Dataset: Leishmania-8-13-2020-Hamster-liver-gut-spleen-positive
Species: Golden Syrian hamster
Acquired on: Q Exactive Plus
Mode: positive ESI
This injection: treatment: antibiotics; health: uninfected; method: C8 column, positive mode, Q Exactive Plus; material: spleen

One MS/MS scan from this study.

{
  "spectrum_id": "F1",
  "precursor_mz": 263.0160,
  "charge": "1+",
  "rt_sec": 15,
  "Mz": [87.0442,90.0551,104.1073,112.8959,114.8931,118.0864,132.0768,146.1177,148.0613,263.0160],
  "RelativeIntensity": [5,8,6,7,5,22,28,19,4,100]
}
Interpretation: Likely inorganic or metal-containing ion. A better scan would help confirm this.
